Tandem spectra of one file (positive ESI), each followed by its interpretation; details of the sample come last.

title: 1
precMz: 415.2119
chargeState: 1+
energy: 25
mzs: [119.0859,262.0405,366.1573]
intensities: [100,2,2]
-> Best ion formula, uncertain: C24H31O6+. (p = 0.77). Observed at 12.9 min.
Possible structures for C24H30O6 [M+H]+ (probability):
  Dimethyldibenzylidene sorbitol, Cc1ccc(C2OC3COC(c4ccc(C)c(C)c4)OC3C(C(O)CO)O2)cc1C (0.28)
  CCc1ccc(C2OC3COC(c4ccc(CC)cc4)OC3C(C(O)CO)O2)cc1 (0.07)
  other (0.65)
Peaks:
  119.0859 C9H11+

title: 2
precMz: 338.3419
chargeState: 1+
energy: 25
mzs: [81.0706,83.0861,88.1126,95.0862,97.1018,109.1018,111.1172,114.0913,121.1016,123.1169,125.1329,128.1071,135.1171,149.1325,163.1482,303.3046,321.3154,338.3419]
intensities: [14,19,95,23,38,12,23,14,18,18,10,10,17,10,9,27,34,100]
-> Probably FA 22:1 amide, C22H43NO, as [M+H]+. (p = 0.82). Observed at 12.9 min.
Peaks:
  338.3419 C22H44NO+ (precursor)
  163.1482 C12H19+ (C10H25NO lost)
  149.1325 C11H17+ (C11H27NO lost)
  135.1171 C10H15+
  128.1071 C7H14NO+
  125.1329 C9H17+
  123.1169 C9H15+
  121.1016 C9H13+
  114.0913 C6H12NO+
  111.1172 C8H15+
  109.1018 C8H13+
  97.1018 C7H13+
  95.0862 C7H11+
  88.1126 C5H14N+
  83.0861 C6H11+
  81.0706 C6H9+

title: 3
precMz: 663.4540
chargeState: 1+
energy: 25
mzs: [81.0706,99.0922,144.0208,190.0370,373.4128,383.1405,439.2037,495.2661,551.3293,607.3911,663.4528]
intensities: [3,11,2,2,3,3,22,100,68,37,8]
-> [M+H]+ of C42H63O4P, probably Tris(2,4-di-tert-butylphenyl)phosphate, CC(C)(C)c1ccc(OP(=O)(Oc2ccc(C(C)(C)C)cc2C(C)(C)C)Oc2ccc(C(C)(C)C)cc2C(C)(C)C)c(C(C)(C)C)c1. Observed at 13.0 min.

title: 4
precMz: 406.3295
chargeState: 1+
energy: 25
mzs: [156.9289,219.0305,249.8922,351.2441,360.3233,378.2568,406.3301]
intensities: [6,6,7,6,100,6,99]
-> Best ion formula, uncertain: C23H45NNaO3+. This scan alone may not settle the call. Observed at 12.9 min.

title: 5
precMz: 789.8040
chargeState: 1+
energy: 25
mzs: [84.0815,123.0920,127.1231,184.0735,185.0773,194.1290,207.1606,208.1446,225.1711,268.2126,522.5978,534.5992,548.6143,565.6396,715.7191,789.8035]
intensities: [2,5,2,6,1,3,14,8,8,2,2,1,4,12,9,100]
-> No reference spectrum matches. Formula: undetermined. By mass alone: 127.1231 C7H15N2+, 123.0920 C7H11N2+, 84.0815 C5H10N+. Often a marker: 84.0815 (lysine or pipecolate immonium); isomers are possible. Observed at 13.2 min.

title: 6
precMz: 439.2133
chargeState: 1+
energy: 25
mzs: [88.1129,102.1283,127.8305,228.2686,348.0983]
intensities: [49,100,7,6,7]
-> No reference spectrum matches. Candidate ion formulas, none certain: C27H27N4O2+ 0.36. By mass alone: 102.1283 C6H16N+, 88.1129 C5H14N+. Observed at 13.1 min.

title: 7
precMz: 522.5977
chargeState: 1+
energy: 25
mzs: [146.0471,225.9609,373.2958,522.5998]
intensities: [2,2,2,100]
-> Best ion formula, uncertain: C36H76N+. Observed at 13.1 min.

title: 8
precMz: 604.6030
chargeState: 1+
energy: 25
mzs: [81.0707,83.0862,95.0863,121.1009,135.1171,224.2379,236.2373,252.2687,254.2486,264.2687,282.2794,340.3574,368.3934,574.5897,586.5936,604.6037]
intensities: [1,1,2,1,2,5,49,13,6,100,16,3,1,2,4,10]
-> Ion formula C40H78NO2+; adduct and structure open. Observed at 13.1 min.

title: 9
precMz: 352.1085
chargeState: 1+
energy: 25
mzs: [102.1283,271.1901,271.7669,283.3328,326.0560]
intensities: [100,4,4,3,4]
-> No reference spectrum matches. Candidate ion formulas, none certain: C9H22NO13+ 0.54. By mass alone: 102.1283 C6H16N+. Observed at 12.9 min.

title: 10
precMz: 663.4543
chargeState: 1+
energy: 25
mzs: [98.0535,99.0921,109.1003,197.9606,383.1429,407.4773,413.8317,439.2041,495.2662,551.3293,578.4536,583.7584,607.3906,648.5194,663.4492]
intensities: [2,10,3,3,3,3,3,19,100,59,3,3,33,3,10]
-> [M+H]+ of C42H63O4P, probably Tris(2,4-di-tert-butylphenyl)phosphate, CC(C)(C)c1ccc(OP(=O)(Oc2ccc(C(C)(C)C)cc2C(C)(C)C)Oc2ccc(C(C)(C)C)cc2C(C)(C)C)c(C(C)(C)C)c1. Observed at 13.1 min.

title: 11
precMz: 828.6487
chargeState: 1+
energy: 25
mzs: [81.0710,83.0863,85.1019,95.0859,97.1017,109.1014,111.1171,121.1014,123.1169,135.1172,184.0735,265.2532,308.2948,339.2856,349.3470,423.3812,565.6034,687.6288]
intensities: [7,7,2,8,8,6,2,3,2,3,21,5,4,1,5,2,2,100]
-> Ion formula C47H91NO8P+; adduct and structure open. Observed at 13.1 min.

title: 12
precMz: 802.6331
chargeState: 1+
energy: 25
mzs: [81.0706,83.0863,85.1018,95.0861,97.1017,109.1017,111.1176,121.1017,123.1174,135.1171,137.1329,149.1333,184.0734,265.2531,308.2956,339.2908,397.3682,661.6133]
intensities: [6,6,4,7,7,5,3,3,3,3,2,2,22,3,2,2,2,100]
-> Ion formula C45H89NO8P+; adduct and structure open. Observed at 13.1 min.

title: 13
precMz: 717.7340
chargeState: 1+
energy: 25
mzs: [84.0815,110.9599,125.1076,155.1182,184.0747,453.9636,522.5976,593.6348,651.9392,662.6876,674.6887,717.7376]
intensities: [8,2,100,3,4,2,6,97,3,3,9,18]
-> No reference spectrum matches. Formula: undetermined. By mass alone: 125.1076 C7H13N2+, 84.0815 C5H10N+. Observed at 13.1 min.

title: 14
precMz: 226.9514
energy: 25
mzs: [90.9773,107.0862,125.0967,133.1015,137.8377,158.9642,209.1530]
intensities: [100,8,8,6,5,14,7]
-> Probably not a sample metabolite as such: salt cluster ion, C3HO4F3Na3+. This scan alone may not settle the call. (p = 0.95). Observed at 13.0 min.

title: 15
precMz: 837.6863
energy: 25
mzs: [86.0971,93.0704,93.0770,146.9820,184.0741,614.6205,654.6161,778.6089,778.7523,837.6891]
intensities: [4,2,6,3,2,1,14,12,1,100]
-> Ion formula C47H95N2NaO6P+; adduct and structure open. Observed at 13.0 min.

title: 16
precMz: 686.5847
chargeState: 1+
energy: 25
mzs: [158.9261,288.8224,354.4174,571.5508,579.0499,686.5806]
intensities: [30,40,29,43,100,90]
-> Ion formula C42H81KNO3+; adduct and structure open. This ion alone may not settle the call. Observed at 13.1 min.

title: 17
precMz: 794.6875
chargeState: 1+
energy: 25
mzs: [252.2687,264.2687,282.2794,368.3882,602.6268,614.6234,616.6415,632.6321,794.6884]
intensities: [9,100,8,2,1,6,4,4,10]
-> Ion formula C48H92NO7+; adduct and structure open. Observed at 13.1 min.

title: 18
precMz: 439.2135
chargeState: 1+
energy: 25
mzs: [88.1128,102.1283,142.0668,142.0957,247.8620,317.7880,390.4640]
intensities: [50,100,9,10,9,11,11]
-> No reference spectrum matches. Formula: undetermined. By mass alone: 102.1283 C6H16N+, 88.1128 C5H14N+. Observed at 12.8 min.

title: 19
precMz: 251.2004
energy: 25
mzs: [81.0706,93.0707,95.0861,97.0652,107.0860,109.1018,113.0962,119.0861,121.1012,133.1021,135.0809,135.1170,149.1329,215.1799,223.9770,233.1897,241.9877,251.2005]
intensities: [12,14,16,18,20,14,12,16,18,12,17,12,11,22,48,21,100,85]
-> Ion formula C16H27O2+; adduct and structure open. (p = 0.91). Observed at 12.9 min.
Peaks:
  251.2005 C16H27O2+ (precursor)
  215.1799 C16H23+ (2 H2O lost)
  149.1329 C11H17+ (C5H10O2 lost)
  135.1170 C10H15+ (C6H12O2 lost)
  135.0809 C9H11O+ (C7H16O lost)
  133.1021 C10H13+ (C6H14O2 lost)
  121.1012 C9H13+ (C7H14O2 lost)
  119.0861 C9H11+ (C7H16O2 lost)
  113.0962 C7H13O+ (C9H14O lost)
  109.1018 C8H13+ (C8H14O2 lost)
  107.0860 C8H11+ (C8H16O2 lost)
  97.0652 C6H9O+ (C10H18O lost)
  95.0861 C7H11+ (C9H16O2 lost)
  93.0707 C7H9+ (C9H18O2 lost)
  81.0706 C6H9+ (C10H18O2 lost)

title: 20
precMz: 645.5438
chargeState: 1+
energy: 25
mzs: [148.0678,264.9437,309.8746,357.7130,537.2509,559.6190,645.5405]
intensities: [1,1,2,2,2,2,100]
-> Reads as inorganic or metal-containing ion. (p = 0.65). Observed at 12.9 min.

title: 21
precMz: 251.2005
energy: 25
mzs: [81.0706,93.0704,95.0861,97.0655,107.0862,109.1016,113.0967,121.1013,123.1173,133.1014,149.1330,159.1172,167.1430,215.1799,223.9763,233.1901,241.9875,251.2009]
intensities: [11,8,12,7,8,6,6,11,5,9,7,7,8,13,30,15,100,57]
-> Ion formula C16H27O2+; adduct and structure open. Observed at 13.1 min.

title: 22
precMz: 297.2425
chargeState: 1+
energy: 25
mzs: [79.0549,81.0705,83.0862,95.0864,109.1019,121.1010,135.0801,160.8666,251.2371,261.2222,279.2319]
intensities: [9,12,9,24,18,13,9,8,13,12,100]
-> Ion formula C18H33O3+; adduct and structure open. Observed at 13.1 min.

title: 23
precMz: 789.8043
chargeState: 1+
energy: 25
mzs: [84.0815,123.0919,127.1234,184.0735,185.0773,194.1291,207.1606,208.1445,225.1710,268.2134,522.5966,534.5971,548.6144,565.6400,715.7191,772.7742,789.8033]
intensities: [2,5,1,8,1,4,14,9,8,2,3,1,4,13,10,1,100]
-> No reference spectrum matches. Formula: undetermined. By mass alone: 127.1234 C7H15N2+, 123.0919 C7H11N2+, 84.0815 C5H10N+. Often a marker: 84.0815 (lysine or pipecolate immonium); isomers are possible. Observed at 12.9 min.

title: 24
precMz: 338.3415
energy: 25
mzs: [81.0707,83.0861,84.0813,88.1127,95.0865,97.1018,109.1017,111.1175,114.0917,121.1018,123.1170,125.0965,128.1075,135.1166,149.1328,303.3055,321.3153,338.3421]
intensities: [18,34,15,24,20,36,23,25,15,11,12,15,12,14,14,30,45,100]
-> Ion formula C22H44NO+; adduct and structure open. (p = 1.00). Observed at 13.0 min.
Peaks:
  338.3421 C22H44NO+ (precursor)
  303.3055 C22H39+ (H2O + NH3 lost)
  149.1328 C11H17+ (C11H27NO lost)
  135.1166 C10H15+
  128.1075 C7H14NO+
  125.0965 C8H13O+
  123.1170 C9H15+
  121.1018 C9H13+
  114.0917 C6H12NO+
  111.1175 C8H15+
  109.1017 C8H13+
  97.1018 C7H13+
  95.0865 C7H11+
  88.1127 C5H14N+
  84.0813 C5H10N+
  83.0861 C6H11+
  81.0707 C6H9+

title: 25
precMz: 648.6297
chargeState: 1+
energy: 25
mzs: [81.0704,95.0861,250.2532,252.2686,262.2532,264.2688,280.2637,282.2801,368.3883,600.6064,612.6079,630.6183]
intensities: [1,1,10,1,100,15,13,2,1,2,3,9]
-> Ion formula C42H82NO3+; adduct and structure open. Observed at 13.2 min.

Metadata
Species: Homo sapiens
Instrument: Thermo Q Exactive Orbitrap
Genotype: STBD1 knockdown (shSTBD1)
Strain: RCC4
Material: renal cancer cells
Medium: DMEM with 10% fetal bovine serum
Method: positive ion mode
Extract: methanol-chloroform lipid extraction
Title: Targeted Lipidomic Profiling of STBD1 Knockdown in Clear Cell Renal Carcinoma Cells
